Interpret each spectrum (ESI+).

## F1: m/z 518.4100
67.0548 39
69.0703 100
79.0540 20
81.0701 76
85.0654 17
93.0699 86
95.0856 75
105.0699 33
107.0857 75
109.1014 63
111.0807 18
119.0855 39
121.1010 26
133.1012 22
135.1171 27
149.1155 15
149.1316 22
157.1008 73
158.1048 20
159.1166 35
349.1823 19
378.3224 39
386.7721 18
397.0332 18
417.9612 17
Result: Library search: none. Formula: undetermined. Small ions: 157.1008 C12H13+, 119.0855 C9H11+, 109.1014 C8H13+, 107.0857 C8H11+, 95.0856 C7H11+, 93.0699 C7H9+, 81.0701 C6H9+, 69.0703 C5H9+. Eluted at 523 s.

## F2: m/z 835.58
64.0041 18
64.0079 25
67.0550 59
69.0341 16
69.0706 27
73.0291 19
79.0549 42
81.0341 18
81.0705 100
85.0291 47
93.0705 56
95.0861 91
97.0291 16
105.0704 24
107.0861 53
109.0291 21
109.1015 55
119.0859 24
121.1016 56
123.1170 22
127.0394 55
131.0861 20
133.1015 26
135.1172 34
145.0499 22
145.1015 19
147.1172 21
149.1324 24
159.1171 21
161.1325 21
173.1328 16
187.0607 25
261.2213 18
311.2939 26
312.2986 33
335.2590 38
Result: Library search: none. Formula: undetermined. Small ions: 127.0394 C6H7O3+, 109.1015 C8H13+, 107.0861 C8H11+, 95.0861 C7H11+, 93.0705 C7H9+, 85.0291 C4H5O2+, 81.0705 C6H9+, 67.0550 C5H7+. Eluted at 533 s.

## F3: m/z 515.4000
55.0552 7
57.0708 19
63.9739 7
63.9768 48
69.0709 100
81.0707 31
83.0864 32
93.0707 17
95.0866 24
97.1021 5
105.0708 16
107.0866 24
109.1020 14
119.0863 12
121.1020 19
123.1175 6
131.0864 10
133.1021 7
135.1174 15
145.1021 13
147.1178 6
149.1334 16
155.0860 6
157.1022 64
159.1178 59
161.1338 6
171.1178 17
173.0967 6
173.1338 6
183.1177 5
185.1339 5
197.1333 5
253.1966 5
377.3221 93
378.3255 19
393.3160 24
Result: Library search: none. Formula: undetermined. Small ions: 155.0860 C12H11+, 123.1175 C9H15+, 119.0863 C9H11+. Eluted at 523 s.

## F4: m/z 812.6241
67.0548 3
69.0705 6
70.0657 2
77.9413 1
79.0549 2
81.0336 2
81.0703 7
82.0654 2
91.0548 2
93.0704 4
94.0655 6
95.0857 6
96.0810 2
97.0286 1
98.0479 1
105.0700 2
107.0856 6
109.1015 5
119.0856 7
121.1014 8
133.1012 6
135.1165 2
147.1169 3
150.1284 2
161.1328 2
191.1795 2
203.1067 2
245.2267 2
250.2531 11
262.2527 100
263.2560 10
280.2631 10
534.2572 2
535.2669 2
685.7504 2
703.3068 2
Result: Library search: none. Formula: undetermined. Small ions: 133.1012 C10H13+, 119.0856 C9H11+, 109.1015 C8H13+, 107.0856 C8H11+, 95.0857 C7H11+, 94.0655 C6H8N+, 81.0703 C6H9+, 69.0705 C5H9+. Eluted at 610 s.

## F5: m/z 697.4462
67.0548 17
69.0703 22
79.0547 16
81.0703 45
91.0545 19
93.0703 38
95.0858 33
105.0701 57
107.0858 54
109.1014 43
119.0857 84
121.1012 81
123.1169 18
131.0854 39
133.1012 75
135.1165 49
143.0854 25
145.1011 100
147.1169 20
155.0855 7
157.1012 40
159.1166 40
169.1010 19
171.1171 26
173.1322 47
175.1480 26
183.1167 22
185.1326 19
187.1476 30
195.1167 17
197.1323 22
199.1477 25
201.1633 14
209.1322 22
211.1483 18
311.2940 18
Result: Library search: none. Formula: undetermined. Small ions: 173.1322 C13H17+, 145.1011 C11H13+, 133.1012 C10H13+, 119.0857 C9H11+, 109.1014 C8H13+, 107.0858 C8H11+, 105.0701 C8H9+, 81.0703 C6H9+. Eluted at 549 s.

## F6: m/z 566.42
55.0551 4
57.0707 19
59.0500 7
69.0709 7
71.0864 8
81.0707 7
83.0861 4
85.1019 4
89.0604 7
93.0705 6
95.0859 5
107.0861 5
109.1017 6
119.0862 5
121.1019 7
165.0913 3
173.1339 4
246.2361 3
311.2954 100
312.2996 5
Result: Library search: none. Formula: undetermined. Small ions: 119.0862 C9H11+, 109.1017 C8H13+, 93.0705 C7H9+, 89.0604 C4H9O2+. Eluted at 525 s.

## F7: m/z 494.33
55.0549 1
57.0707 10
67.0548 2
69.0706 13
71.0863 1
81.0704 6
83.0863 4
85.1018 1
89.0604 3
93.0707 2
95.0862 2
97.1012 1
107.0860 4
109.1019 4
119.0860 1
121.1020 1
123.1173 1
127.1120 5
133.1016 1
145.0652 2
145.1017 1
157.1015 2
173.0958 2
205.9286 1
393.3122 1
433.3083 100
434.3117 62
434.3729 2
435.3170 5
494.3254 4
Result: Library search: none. Formula: undetermined. Small ions: 127.1120 C8H15O+, 81.0704 C6H9+, 69.0706 C5H9+. Eluted at 522 s.

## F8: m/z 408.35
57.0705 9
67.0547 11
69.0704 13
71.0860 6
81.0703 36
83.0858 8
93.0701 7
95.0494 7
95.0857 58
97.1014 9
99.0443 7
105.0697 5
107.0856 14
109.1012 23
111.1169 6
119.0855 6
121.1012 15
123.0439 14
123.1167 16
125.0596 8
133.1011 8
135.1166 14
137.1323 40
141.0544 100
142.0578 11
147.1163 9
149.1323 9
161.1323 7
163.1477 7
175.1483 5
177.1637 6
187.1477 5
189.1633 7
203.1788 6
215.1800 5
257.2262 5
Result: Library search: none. Formula: undetermined. Small ions: 137.1323 C10H17+, 123.1167 C9H15+, 123.0439 C7H7O2+, 109.1012 C8H13+, 107.0856 C8H11+, 95.0857 C7H11+, 81.0703 C6H9+, 69.0704 C5H9+. Eluted at 577 s.

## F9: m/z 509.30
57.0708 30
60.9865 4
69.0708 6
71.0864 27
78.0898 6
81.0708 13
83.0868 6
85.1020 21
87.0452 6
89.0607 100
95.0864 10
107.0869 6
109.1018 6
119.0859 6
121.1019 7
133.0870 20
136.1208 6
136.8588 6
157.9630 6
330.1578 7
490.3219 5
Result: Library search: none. Formula: undetermined. Small ions: 119.0859 C9H11+, 109.1018 C8H13+. Eluted at 523 s.

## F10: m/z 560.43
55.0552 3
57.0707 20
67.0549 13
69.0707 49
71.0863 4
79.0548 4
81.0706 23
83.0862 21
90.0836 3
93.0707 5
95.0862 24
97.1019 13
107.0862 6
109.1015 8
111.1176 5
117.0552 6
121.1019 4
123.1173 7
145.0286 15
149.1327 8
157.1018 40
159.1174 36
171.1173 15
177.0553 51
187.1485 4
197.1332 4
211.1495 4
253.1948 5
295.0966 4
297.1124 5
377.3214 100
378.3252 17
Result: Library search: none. Formula: undetermined. Small ions: 171.1173 C13H15+, 159.1174 C12H15+, 157.1018 C12H13+, 97.1019 C7H13+, 95.0862 C7H11+, 83.0862 C6H11+, 81.0706 C6H9+, 67.0549 C5H7+. Eluted at 525 s.

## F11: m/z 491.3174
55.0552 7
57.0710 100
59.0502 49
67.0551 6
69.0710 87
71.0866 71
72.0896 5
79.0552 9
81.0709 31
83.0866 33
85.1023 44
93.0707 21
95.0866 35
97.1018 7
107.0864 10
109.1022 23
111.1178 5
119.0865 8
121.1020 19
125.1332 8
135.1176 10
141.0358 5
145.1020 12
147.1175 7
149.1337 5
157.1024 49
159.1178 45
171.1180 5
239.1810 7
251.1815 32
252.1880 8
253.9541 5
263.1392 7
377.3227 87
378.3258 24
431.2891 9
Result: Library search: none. Formula: undetermined. Small ions: 147.1175 C11H15+, 145.1020 C11H13+, 125.1332 C9H17+, 97.1018 C7H13+. Eluted at 513 s.

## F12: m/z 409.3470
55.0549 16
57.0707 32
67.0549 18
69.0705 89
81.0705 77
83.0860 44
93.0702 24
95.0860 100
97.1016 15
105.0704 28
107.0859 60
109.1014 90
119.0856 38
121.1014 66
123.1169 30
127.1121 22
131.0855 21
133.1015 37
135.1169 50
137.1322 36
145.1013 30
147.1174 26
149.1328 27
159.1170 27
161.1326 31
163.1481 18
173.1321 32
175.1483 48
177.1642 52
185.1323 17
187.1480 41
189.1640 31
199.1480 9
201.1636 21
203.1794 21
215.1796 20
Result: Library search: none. Formula: undetermined. Small ions: 133.1015 C10H13+, 119.0856 C9H11+, 109.1014 C8H13+, 107.0859 C8H11+, 95.0860 C7H11+, 83.0860 C6H11+, 81.0705 C6H9+, 69.0705 C5H9+. Eluted at 539 s.

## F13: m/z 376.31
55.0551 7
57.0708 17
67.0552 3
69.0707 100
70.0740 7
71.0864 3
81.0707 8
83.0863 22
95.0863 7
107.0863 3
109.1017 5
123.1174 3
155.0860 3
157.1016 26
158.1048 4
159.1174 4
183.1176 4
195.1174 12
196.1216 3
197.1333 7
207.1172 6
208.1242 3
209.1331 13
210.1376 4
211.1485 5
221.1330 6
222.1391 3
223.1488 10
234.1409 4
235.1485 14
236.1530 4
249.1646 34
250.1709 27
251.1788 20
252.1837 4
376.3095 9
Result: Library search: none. Formula: undetermined. Small ions: 157.1016 C12H13+, 109.1017 C8H13+, 95.0863 C7H11+, 83.0863 C6H11+. Eluted at 512 s.

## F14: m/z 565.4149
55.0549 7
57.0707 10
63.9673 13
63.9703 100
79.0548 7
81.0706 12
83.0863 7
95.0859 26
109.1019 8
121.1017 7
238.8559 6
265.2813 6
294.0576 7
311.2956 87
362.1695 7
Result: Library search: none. Formula: undetermined. Small ions: 109.1019 C8H13+, 95.0859 C7H11+, 83.0863 C6H11+, 81.0706 C6H9+, 79.0548 C6H7+, 55.0549 C4H7+. Eluted at 527 s.

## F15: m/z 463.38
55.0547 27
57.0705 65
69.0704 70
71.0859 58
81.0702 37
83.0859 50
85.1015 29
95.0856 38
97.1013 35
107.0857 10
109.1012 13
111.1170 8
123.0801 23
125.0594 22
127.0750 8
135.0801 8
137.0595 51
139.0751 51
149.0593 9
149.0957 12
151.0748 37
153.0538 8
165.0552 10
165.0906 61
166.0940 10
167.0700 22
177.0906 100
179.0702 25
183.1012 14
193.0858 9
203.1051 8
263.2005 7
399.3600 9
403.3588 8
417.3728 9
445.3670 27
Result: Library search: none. Formula: undetermined. Small ions: 97.1013 C7H13+, 95.0856 C7H11+, 85.1015 C6H13+, 83.0859 C6H11+, 81.0702 C6H9+, 71.0859 C5H11+, 69.0704 C5H9+, 57.0705 C4H9+. Eluted at 577 s.

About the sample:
Sample origin: Euphorbiaceae
Acquired on: Q-Exactive Plus
Preparation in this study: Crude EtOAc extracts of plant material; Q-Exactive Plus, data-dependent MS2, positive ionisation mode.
Method: Q-Exactive Plus, ddMS2, positive mode
Setting: New Caledonia
Extract: ethyl acetate
Material: plant crude extract
Study: New Caledonian Euphorbiaceae part1
